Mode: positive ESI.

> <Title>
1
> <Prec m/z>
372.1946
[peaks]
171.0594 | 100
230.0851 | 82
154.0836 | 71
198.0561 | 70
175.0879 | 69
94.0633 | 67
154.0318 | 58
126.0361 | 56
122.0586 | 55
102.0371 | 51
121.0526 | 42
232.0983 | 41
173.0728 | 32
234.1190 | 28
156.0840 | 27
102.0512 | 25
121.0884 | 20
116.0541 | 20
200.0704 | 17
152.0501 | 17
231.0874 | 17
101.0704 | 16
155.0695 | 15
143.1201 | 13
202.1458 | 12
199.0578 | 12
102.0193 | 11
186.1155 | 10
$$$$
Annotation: By mass alone: 102.0193 C3H4NO3+, 101.0704 C4H9N2O+. Ranked ion formulas (unconfirmed): C17H30N3O4S+ 0.11. It comes off at 1.8 min.

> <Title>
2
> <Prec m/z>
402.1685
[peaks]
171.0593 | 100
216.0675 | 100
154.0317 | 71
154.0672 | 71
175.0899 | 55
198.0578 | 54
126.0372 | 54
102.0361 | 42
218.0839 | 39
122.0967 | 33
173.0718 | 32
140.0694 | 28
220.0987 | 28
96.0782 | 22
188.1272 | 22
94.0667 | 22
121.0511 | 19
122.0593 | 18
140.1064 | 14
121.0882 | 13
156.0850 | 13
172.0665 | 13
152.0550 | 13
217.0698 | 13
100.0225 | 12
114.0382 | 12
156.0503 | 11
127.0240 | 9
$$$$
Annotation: By mass alone: 122.0967 C8H12N+, 94.0667 C6H8N+. Ranked ion formulas (unconfirmed): C17H28N3O6S+ 0.09. It comes off at 0.6 min.

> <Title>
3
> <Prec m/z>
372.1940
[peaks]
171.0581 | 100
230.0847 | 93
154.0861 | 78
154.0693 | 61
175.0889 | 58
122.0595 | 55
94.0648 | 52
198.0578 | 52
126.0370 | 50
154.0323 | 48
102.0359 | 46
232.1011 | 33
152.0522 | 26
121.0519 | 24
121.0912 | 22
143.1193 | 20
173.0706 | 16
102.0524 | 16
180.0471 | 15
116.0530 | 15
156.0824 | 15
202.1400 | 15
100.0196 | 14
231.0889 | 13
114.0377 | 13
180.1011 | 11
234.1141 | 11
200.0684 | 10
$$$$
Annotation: By mass alone: 143.1193 C7H15N2O+. Ranked ion formulas (unconfirmed): C17H30N3O4S+ 0.11. It comes off at 1.3 min.

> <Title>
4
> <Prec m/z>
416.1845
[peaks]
230.0832 | 100 <C10H16NO3S+>
154.0698 | 82
154.0832 | 75 <C3H12N3O4+>
171.0571 | 73 <C7H11N2OS+>
198.0570 | 56 <C9H12NO2S+>
122.0592 | 55 <C7H8NO+>
154.0308 | 54 <C7H8NOS+>
175.0880 | 52
126.0354 | 44
102.0374 | 33 <C4H8NS+>
94.0652 | 28 <C6H8N+>
232.0957 | 25 <C13H14NO3+>
152.0503 | 25 <C11H6N+>
202.1435 | 23 <C10H20NO3+>
234.1143 | 21
143.1182 | 15 <C7H15N2O+>
180.0470 | 14 <C9H10NOS+>
120.0805 | 13 <C8H10N+>
200.0702 | 12
173.0737 | 12 <C7H13N2OS+>
102.0555 | 12 <C4H8NO2+>
121.0500 | 12 <C4H9O4+>
231.0859 | 11
114.0367 | 10 <C5H8NS+>
156.0471 | 9 <C7H10NOS+>
155.0380 | 8 <C4H11O4S+>
101.0726 | 8
156.0840 | 8 <C8H14NS+>
$$$$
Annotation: Best ion formula, uncertain: C18H30N3O6S+. It comes off at 1.9 min.
Possible structures for C18H29N3O6S [M+H]+ (probability): COC(=O)C(C(C)O)C1NC(C(=O)O)=C(SC2CNC(C(=O)N(C)C)C2)C1C (in silico) 7%; CC(O)C(C(=O)O)C1C(C)C(SC2CNC(C(=O)N(C)C)C2)=C(C(=O)O)N1C (in silico) 3%; COC(C)C(C(=O)O)C1N=C(C(=O)O)C(SC2CNC(C(=O)N(C)C)C2)C1C (in silico) 3%; none of these 87%

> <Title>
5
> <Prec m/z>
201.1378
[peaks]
95.0612 | 100 <C5H7N2+>
163.0291 | 11
159.0908 | 8 <C10H11N2+ loss of C3H6>
96.0648 | 6
91.0585 | 5
143.9759 | 5
$$$$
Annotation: Tentatively Medetomidine, Cc1cccc(C(C)c2c[nH]cn2)c1C (C13H16N2, [M+H]+). Likely class: Benzene and substituted derivatives. It comes off at 3.6 min.
Possible structures for C13H16N2 [M+H]+ (probability): Medetomidine, Cc1cccc(C(C)c2c[nH]cn2)c1C 55%; none of these 45%

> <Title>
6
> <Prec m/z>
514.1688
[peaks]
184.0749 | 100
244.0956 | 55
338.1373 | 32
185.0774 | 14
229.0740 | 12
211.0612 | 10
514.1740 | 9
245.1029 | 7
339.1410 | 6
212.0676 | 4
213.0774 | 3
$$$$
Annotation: Neutral losses: C6H8O6 to 338.1373. Ranked ion formulas (unconfirmed): C24H29NNaO10+ 0.15. It comes off at 2.6 min.

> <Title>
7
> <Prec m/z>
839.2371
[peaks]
376.1312 | 100
174.0578 | 80 <C7H12NO2S+>
160.0420 | 56 <C6H10NO2S+>
377.1332 | 17
420.1166 | 16
128.0525 | 13 <C6H10NS+>
244.1054 | 12
186.0489 | 11
144.0445 | 11 <C9H6NO+>
203.0800 | 10 <C11H11N2O2+>
330.1242 | 10
175.0608 | 7
421.1177 | 7
176.0547 | 6
146.0634 | 4 <C6H12NOS+>
287.0458 | 4
402.1137 | 4
378.1379 | 4
162.0334 | 4
358.1255 | 4
161.0470 | 3
422.1126 | 3
331.1297 | 3
403.1033 | 3
114.0384 | 3
$$$$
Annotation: Tentatively Cc1onc(-c2ccccc2)c1C(=O)NC(C(=O)O)C1NC(C(=O)O)C(C)(C)S1 (C19H21N3O6S, [2M+H]+). This ion alone may not settle the call. It comes off at 3.9 min.

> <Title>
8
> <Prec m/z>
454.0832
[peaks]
178.0049 | 100
174.0564 | 34
160.0435 | 32 <C6H10NO2S+>
128.0519 | 28 <C6H10NS+>
180.0008 | 23
114.0363 | 18 <C5H8NS+>
220.0147 | 11
146.0617 | 9 <C6H12NOS+>
100.0375 | 8 <C4H6NO2+>
127.1082 | 6
280.0661 | 6
87.0272 | 5 <C4H7S+>
251.0577 | 5
436.0816 | 4
278.0702 | 4
267.1239 | 4
172.0423 | 4
222.0119 | 4
410.1069 | 4
152.0319 | 3
219.9612 | 3
279.0578 | 3
366.0875 | 3
364.0901 | 3
$$$$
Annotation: Tentatively Cc1onc(-c2ccccc2Cl)c1C(=O)NC(C(=O)O)C1NC(C(=O)O)C(C)(C)S1 (C19H20ClN3O6S, [M+H]+). Likely class: Carboxylic acids and derivatives. It comes off at 4.4 min.
Possible structures for C19H20ClN3O6S [M+H]+ (probability): Cc1onc(-c2ccccc2Cl)c1C(=O)NC(C(=O)O)C1NC(C(=O)O)C(C)(C)S1 61%; none of these 39%

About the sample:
Source: Homo sapiens
Instrument: maXis
This injection: material: plasma
Study: S aureus infection biomarkers
